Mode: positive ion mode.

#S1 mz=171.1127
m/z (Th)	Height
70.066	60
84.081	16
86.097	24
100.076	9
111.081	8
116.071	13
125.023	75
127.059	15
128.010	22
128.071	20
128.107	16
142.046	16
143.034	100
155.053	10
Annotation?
Likely formula C8H14N2O2 ([M+H]+, ion C8H15N2O2+). Some main peaks are unassigned, so the spectrum may be mixed. Retention 7.3 min.

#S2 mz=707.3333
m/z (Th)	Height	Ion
70.066	11	C4H8N+
84.045	7	C4H6NO+
86.097	29	C5H12N+
96.045	4
116.071	71	C5H10NO2+
126.055	22	C6H8NO2+
138.055	97	C7H8NO2+
144.066	19	C6H10NO3+
168.066	31	C8H10NO3+
186.076	37	C8H12NO4+
204.087	100	C8H14NO5+
229.155	53	C11H21N2O3+
276.107	8
479.186	4
Which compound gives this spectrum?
Likely formula C30H50N4O15 ([M+H]+, ion C30H51N4O15+). Confidence 0.80. Retention 7.4 min.

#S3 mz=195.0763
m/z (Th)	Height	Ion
70.066	22	C4H8N+
95.061	10	C5H7N2+
121.076	33	C7H9N2+ loss of C2H2O3
125.071	10	C6H9N2O+ loss of C3H2O2
137.107	13
139.086	13	C7H11N2O+ loss of C2O2
149.071	52	C8H9N2O+ loss of CH2O2
149.107	100
153.066	46	C7H9N2O2+ loss of C2H2O
167.081	42	C8H11N2O2+ loss of CO
177.066	41	C9H9N2O2+ loss of H2O
177.102	18
177.138	25
195.077	78	precursor
Best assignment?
Likely formula C9H10N2O3 ([M+H]+, ion C9H11N2O3+). Confidence 0.83. Retention 7.4 min.

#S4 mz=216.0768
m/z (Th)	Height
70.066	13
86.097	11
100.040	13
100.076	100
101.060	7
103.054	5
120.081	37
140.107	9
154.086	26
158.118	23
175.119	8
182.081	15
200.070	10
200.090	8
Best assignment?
Formula candidates: C11H10N3O2+ 0.82. Assuming C11H10N3O2+: assigned ions: 120.081 C8H10N+, 103.054 C8H7+, 100.040 C4H6NO2+. Retention 7.4 min.

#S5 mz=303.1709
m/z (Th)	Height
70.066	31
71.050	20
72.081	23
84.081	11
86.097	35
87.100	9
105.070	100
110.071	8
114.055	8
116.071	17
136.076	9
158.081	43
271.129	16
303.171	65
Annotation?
Small ions: 158.081 C7H12NO3+, 136.076 C8H10NO+, 116.071 C5H10NO2+, 114.055 C5H8NO2+, 110.071 C5H8N3+, 105.070 C8H9+, 86.097 C5H12N+, 84.081 C5H10N+. Formula candidates: C17H23N2O3+ 0.13. Retention 7.4 min.

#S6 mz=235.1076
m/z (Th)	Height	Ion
70.066	16	C4H8N+
84.081	5	C5H10N+
86.097	17
91.055	6	C7H7+
107.049	94	C7H7O+
110.072	22
119.049	8	C8H7O+
129.066	24	C5H9N2O2+
136.076	100	C8H10NO+ loss of C4H5NO2
162.091	6	C10H12NO+ loss of C2H3NO2
177.066	5	C9H9N2O2+ loss of C3H6O
207.112	16
217.097	7	C12H13N2O2+ loss of H2O
235.108	32	precursor
What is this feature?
Tentatively cyclo(L-Tyr-Ala), CC1NC(=O)C(Cc2ccc(O)cc2)NC1=O or a related isomer (C12H14N2O3, [M+H]+). Likely class: Carboxylic acids and derivatives. Confidence 0.67. Retention 7.4 min.
Ranked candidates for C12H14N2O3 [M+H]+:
0.67 cyclo(L-Tyr-Ala), CC1NC(=O)C(Cc2ccc(O)cc2)NC1=O
0.03 CC(O)C1=NC(Cc2ccc(O)cc2)C(=O)N1 (in silico)
0.30 other

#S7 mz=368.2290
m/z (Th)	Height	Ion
70.066	100	C4H8N+
110.072	23	C5H8N3+
116.071	16	C5H10NO2+
127.087	11	C6H11N2O+
130.086	23	C6H12NO2+
141.102	13	C7H13N2O+
169.097	10	C8H13N2O2+
175.119	11	C6H15N4O2+
185.104	12	C7H13N4O2+
195.113	14	C10H15N2O2+
213.123	11	C10H17N2O3+
237.135	11	C11H17N4O2+
254.161	23	C11H20N5O2+
272.172	27	C11H22N5O3+ loss of C6H8O
Best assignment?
Likely formula C17H29N5O4 ([M+H]+, ion C17H30N5O4+). Confidence 0.70. Retention 7.4 min.

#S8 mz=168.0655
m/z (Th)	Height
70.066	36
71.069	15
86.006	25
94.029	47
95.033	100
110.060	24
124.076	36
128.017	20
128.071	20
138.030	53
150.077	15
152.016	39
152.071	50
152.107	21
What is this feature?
Likely formula C8H9NO3 ([M+H]+, ion C8H10NO3+). Retention 7.4 min.

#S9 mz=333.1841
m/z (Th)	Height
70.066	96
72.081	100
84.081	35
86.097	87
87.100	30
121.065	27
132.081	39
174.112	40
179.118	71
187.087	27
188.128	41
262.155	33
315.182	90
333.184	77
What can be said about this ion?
Small ions: 174.112 C8H16NO3+, 132.081 C9H10N+, 121.065 C8H9O+, 86.097 C5H12N+, 84.081 C5H10N+. Retention 7.5 min.

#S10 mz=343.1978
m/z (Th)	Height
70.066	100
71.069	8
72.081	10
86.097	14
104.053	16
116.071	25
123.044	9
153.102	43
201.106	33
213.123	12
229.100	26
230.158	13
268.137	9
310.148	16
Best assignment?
Small ions: 153.102 C8H13N2O+, 123.044 C7H7O2+, 116.071 C5H10NO2+, 86.097 C5H12N+. Retention 7.5 min.

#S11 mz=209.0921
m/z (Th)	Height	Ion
70.066	100	C4H8N+
84.081	20	C5H10N+
86.097	62
98.060	29	C5H8NO+
133.076	19	C8H9N2+ loss of C2H4O3
145.076	39	C9H9N2+ loss of CH2O2 + H2O
147.092	23	C9H11N2+ loss of CH2O3
151.123	26
152.090	21
163.086	59	C9H11N2O+ loss of CH2O2
165.102	21	C9H13N2O+ loss of CO2
193.069	21
193.097	32
193.133	89
Which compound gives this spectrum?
Likely formula C10H12N2O3 ([M+H]+, ion C10H13N2O3+). Confidence 0.79. Retention 7.5 min.

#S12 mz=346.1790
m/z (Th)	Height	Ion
70.066	100	C4H8N+
71.069	29
72.081	35	C4H10N+
73.085	10
86.097	39	C5H12N+
87.100	11
116.071	18	C5H10NO2+
117.074	8
198.132	8	C11H20NS+
200.184	10
216.113	8	C12H14N3O+
247.111	27	C10H19N2O3S+ loss of C5H9NO
248.114	57
304.129	34
Annotation?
Likely formula C15H27N3O4S ([M+H]+, ion C15H28N3O4S+). Confidence 0.90. Retention 7.5 min.

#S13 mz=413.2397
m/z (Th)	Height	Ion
70.066	100	C4H8N+
72.081	32	C4H10N+
86.097	34	C5H12N+
116.071	30	C5H10NO2+
121.065	61	C8H9O+
171.149	9	C9H19N2O+
183.149	11	C10H19N2O+
199.144	11	C10H19N2O2+
203.102	22	C8H15N2O4+
210.079	13	C13H10N2O+•
215.139	10	C10H19N2O3+
217.118	15	C9H17N2O4+
231.097	9
277.118	35
Identity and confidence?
Likely formula C19H32N4O6 ([M+H]+, ion C19H33N4O6+). Confidence 0.76. Retention 7.5 min.

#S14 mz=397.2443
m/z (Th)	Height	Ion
70.066	100	C4H8N+
71.069	20
86.097	25	C5H12N+
110.072	92	C5H8N3+
116.071	16	C5H10NO2+
152.082	19	C7H10N3O+
180.077	14	C8H10N3O2+
183.149	10	C10H19N2O+
187.108	16	C8H15N2O3+
188.111	11
213.123	34	C10H17N2O3+
214.127	30
249.098	10
285.164	11
Identity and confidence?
Likely formula C19H32N4O5 ([M+H]+, ion C19H33N4O5+). Likely class: Polypeptides. A better scan would help confirm this. Confidence 0.93. Retention 7.5 min.

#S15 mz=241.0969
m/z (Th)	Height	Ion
70.066	20	C4H8N+
88.076	24
123.055	26	C6H7N2O+
154.066	15	C11H8N+ loss of C3H5NO2
163.123	16
172.076	46	C11H10NO+ loss of C3H3NO
182.060	61	C12H8NO+ loss of C2H5NO
191.081	27	C10H11N2O2+ loss of C4H2
191.118	21
199.087	100	C12H11N2O+ loss of C2H2O
209.092	40
209.128	22
223.144	14
241.098	89	precursor
Annotation?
Likely formula C14H12N2O2 ([M+H]+, ion C14H13N2O2+). Confidence 0.79. Retention 7.6 min.

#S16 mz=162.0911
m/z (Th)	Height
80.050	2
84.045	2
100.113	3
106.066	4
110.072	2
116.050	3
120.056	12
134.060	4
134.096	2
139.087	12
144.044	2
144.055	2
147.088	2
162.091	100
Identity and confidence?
Tentative composition C10H12NO+. Retention 7.6 min.

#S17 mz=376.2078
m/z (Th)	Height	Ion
70.066	31	C4H8N+
71.050	3
72.081	33	C4H10N+
86.097	3
91.055	3
98.060	2
116.071	78	C5H10NO2+
119.049	4
120.081	4	C8H10N+
121.084	2
136.076	100	C8H10NO+
235.144	45	C13H19N2O2+
263.139	14	C14H19N2O3+
279.134	3
What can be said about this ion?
Tentative composition C16H30N3O7+. This ion alone may not settle the call. Confidence 0.84. Retention 7.6 min.

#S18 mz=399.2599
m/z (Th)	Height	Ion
70.066	100	C4H8N+
86.097	21	C5H12N+
104.053	16
112.087	14	C5H10N3+
116.071	16	C5H10NO2+
127.087	35	C6H11N2O+
155.081	29	C7H11N2O2+
175.119	6	C6H15N4O2+
183.149	6	C10H19N2O+
187.108	6	C8H15N2O3+
225.171	13	C11H21N4O+
229.154	23	C11H21N2O3+
271.176	6	C12H23N4O3+
288.203	9
Annotation?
Likely formula C19H34N4O5 ([M+H]+, ion C19H35N4O5+). Confidence 0.76. Retention 7.6 min.

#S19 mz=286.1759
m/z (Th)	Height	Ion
70.066	91	C4H8N+
72.081	27	C4H10N+
84.081	46	C5H10N+
86.097	100	C5H12N+
112.040	25	C5H6NO2+
112.076	32	C6H10NO+
116.071	26	C5H10NO2+
143.118	28	C7H15N2O+
169.076	26	C11H9N2+
175.119	52
197.071	52
229.097	33
238.097	45
256.108	39
Identity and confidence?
Tentative composition C13H24N3O4+. Confidence 0.57. Retention 7.6 min.

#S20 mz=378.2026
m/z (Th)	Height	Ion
70.066	60	C4H8N+
72.081	38	C4H10N+
86.097	5	C5H12N+
116.071	76	C5H10NO2+
119.049	3
120.081	4
136.076	100	C8H10NO+
144.081	3
169.133	12	C9H17N2O+
197.129	6	C10H17N2O2+
235.144	46	C13H19N2O2+
263.139	14	C14H19N2O3+
279.134	6	C14H19N2O4+ loss of C5H9NO
378.208	7
Annotation?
Tentatively Tyr-Val-Pro, CC(C)C(NC(=O)C(N)Cc1ccc(O)cc1)C(=O)N1CCCC1C(=O)O or a related isomer (C19H27N3O5, [M+H]+). Likely class: Carboxylic acids and derivatives. Confidence 0.52. Retention 7.6 min.
Ranked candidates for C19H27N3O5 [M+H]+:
0.27 Val-Tyr-Pro, CC(C)C(N)C(=O)NC(Cc1ccc(O)cc1)C(=O)N1CCCC1C(=O)O
0.20 Tyr-Val-Pro, CC(C)C(NC(=O)C(N)Cc1ccc(O)cc1)C(=O)N1CCCC1C(=O)O
0.53 other

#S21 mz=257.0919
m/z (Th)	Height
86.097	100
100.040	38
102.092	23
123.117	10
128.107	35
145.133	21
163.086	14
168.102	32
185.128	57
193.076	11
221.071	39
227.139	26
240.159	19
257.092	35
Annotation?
Tentative composition C14H13N2O3+. Retention 7.6 min.

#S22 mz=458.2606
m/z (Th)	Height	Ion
70.066	100	C4H8N+
72.081	52	C4H10N+
84.081	14	C5H10N+
86.097	52	C5H12N+
129.102	22	C6H13N2O+
130.050	25	C5H8NO3+
147.076	45	C5H11N2O3+
171.149	16	C9H19N2O+
185.165	11	C10H21N2O+
199.144	16	C10H19N2O2+
229.155	23	C11H21N2O3+
245.113	27	C10H17N2O5+
246.116	23	C17H14N2+•
260.160	24	C11H22N3O4+
What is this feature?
Likely formula C20H35N5O7 ([M+H]+, ion C20H36N5O7+). Confidence 0.71. Retention 7.6 min.

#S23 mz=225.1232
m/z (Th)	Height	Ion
70.066	61	C4H8N+
84.045	69	C4H6NO+
86.097	99	C5H12N+
95.061	35	C5H7N2+
113.071	14	C5H9N2O+
116.071	100	C5H10NO2+
125.071	11	C6H9N2O+
137.071	12	C7H9N2O+ loss of C4H8O2
149.071	12	C8H9N2O+ loss of C3H8O2
167.081	19	C8H11N2O2+ loss of C3H6O
181.096	19
185.092	26	C8H13N2O3+ loss of C3H4
209.092	13	C10H13N2O3+ loss of CH4
209.128	31
Annotation?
Tentative composition C11H17N2O3+. Confidence 0.78. Retention 7.6 min.

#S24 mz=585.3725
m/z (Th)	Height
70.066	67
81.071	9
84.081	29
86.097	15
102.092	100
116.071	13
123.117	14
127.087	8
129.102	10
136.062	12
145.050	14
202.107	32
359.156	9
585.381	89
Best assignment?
Small ions: 145.050 C6H9O4+, 136.062 C5H6N5+, 129.102 C6H13N2O+, 127.087 C6H11N2O+, 123.117 C9H15+, 116.071 C5H10NO2+, 102.092 C5H12NO+, 86.097 C5H12N+, 84.081 C5H10N+. Retention 7.6 min.

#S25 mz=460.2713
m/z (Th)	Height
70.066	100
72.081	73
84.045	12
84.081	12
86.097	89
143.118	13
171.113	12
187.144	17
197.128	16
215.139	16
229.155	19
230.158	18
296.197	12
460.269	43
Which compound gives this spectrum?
Small ions: 171.113 C8H15N2O2+, 143.118 C7H15N2O+, 86.097 C5H12N+, 84.081 C5H10N+, 84.045 C4H6NO+. Retention 7.6 min.

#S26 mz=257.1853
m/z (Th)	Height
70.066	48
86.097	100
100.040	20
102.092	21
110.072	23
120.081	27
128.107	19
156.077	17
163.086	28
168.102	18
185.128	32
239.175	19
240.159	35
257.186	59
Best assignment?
Neutral losses: NH3 to 240.159, H2O to 239.175. Small ions: 128.107 C7H14NO+, 102.092 C5H12NO+, 100.040 C4H6NO2+, 86.097 C5H12N+. Retention 7.6 min.

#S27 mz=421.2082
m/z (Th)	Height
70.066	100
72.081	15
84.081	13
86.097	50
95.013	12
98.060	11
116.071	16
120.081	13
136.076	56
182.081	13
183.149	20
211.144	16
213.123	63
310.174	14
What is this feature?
Small ions: 136.076 C8H10NO+, 120.081 C8H10N+, 116.071 C5H10NO2+, 98.060 C5H8NO+, 95.013 C5H3O2+, 86.097 C5H12N+, 84.081 C5H10N+. Retention 7.6 min.

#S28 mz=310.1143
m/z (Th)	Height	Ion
70.066	87	C4H8N+
72.081	18	C4H10N+
86.097	16	C5H12N+
110.072	24	C5H8N3+
116.071	23	C5H10NO2+
126.055	61	C6H8NO2+
127.059	39
136.062	100	C5H6N5+
137.066	28
154.050	36	C7H8NO3+
169.134	55
197.128	32
221.165	19
266.186	30
Which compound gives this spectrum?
Likely formula C12H15N5O5 ([M+H]+, ion C12H16N5O5+). A better scan would help confirm this. Confidence 0.71. Retention 7.7 min.
Ranked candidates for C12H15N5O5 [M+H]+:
0.25 CC(=O)Nc1ncnc2c1ncn2C1OC(CO)C(O)C1O
0.04 CC(=O)OCC1OC(n2cnc3c(N)ncnc32)C(O)C1O
0.71 other

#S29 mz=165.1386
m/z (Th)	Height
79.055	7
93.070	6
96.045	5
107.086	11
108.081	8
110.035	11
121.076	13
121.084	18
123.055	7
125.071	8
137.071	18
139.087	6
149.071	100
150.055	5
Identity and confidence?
Tentative composition C10H17N2+. A better scan would help confirm this. Some main peaks are unassigned, so the spectrum may be mixed. Retention 7.7 min.

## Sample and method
Instrument: Q Exactive
Study design: Streptomyces sp. 11-1-2, a potato scab pathogen, was cultured on two nutrient-rich agar media to profile its specialized metabolites, including the phytotoxins nigericin and geldanamycin. Extracts from strain cultures were compared with medium-only controls.
Medium: modified maltose-yeast extract-malt extract agar
Run type: medium control
Project: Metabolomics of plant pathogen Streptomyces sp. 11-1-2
Keywords: Streptomyces, Phytotoxin, Plant pathogen, metabolomics
MassIVE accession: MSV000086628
